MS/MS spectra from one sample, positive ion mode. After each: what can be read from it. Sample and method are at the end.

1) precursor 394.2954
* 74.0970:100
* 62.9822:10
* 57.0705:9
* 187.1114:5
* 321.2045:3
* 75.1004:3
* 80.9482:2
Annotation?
Best ion formula, uncertain: C23H40NO4+. (p = 0.71). Retention 6.7 min.
Assigned peaks: 57.0705 = C4H9+ | 74.0970 = C4H12N+ | 187.1114 = C13H15O+

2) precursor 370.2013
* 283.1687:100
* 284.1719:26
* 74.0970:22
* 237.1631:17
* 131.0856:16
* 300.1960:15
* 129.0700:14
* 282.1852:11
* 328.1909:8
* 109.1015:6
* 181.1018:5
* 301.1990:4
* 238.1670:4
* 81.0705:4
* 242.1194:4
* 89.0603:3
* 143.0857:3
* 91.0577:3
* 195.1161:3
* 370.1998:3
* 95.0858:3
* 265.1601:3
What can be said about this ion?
Best ion formula, uncertain: C22H28NO4+. (p = 0.83). Retention 7.0 min.
Assigned peaks: 74.0970 = C4H12N+ | 109.1015 = C8H13+ | 129.0700 = C10H9+ | 131.0856 = C10H11+ | 181.1018 = C14H13+ | 237.1631 = C18H21+ | 282.1852 = C19H24NO+ loss of C3H4O3 | 283.1687 = C19H23O2+ loss of C3H5NO2 | 300.1960 = C19H26NO2+ loss of C3H2O2 | 328.1909 = C20H26NO3+ loss of C2H2O | 370.1998 = C22H28NO4+ precursor

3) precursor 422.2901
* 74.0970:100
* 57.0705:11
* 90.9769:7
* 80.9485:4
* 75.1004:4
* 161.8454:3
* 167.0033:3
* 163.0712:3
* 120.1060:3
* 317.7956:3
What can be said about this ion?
Best ion formula, uncertain: C24H40NO5+. A better scan would help confirm this. (p = 0.88). Retention 7.2 min.
Assigned peaks: 57.0705 = C4H9+

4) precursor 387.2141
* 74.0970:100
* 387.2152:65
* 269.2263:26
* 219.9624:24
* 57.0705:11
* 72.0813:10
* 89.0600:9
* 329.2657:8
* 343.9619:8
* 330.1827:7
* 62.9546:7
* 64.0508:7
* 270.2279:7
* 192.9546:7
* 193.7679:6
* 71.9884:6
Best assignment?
Best ion formula, uncertain: C21H32NaO5+. Another ion of the same compound would help confirm this. Some main peaks are unassigned, so the spectrum may be mixed. Retention 6.5 min.

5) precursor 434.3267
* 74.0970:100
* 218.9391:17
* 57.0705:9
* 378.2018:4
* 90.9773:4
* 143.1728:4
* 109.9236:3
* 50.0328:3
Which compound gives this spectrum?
Best ion formula, uncertain: C26H44NO4+. (p = 0.68). Retention 6.5 min.
Assigned peaks: 57.0705 = C4H9+ | 74.0970 = C4H12N+

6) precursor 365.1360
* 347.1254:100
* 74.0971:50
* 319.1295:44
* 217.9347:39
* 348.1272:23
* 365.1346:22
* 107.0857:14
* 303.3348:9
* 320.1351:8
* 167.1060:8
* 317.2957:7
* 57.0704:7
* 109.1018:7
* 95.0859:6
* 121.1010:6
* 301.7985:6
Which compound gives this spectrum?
Best ion formula, uncertain: C20H22NaO5+. Retention 6.4 min.

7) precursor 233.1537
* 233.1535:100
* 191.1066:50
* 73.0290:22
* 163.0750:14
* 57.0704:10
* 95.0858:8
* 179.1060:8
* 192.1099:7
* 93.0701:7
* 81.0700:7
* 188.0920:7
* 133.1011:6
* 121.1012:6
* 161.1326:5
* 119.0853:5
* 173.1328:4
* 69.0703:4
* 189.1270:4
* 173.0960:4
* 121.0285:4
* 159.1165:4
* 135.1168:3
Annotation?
C15H21O2+; most likely C15H20O2 as [M+H]+. No structure assigned. (p = 0.76). Retention 7.0 min.
Assigned peaks: 57.0704 = C4H9+ | 69.0703 = C5H9+ | 73.0290 = C3H5O2+ | 81.0700 = C6H9+ | 93.0701 = C7H9+ | 95.0858 = C7H11+ | 119.0853 = C9H11+ | 121.0285 = C7H5O2+ | 135.1168 = C10H15+ loss of C5H6O2 | 159.1165 = C12H15+ loss of C3H6O2 | 161.1326 = C12H17+ loss of C3H4O2 | 163.0750 = C10H11O2+ loss of C5H10 | 173.0960 = C12H13O+ loss of C3H8O | 173.1328 = C13H17+ loss of C2H4O2 | 179.1060 = C11H15O2+ loss of C4H6 | 189.1270 = C13H17O+ loss of C2H4O | 191.1066 = C12H15O2+ loss of C3H6 | 233.1535 = C15H21O2+ precursor

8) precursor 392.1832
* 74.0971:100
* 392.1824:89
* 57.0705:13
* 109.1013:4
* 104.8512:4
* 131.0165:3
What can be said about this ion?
Best ion formula, uncertain: C22H27NNaO4+. Another ion of the same compound would help confirm this. (p = 0.81). Retention 7.0 min.
Assigned peaks: 57.0705 = C4H9+ | 74.0971 = C4H12N+ | 109.1013 = C8H13+ | 392.1824 = C22H27NNaO4+ precursor

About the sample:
Source given for the study: environmental samples
Instrument: Q Exactive HF
Preparation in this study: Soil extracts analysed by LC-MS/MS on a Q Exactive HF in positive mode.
Material: forest soil
Setting: forest
Method: positive mode LC-MS/MS, Q Exactive HF
Study: Tuebingen Forest Soil Meta-Metabolome
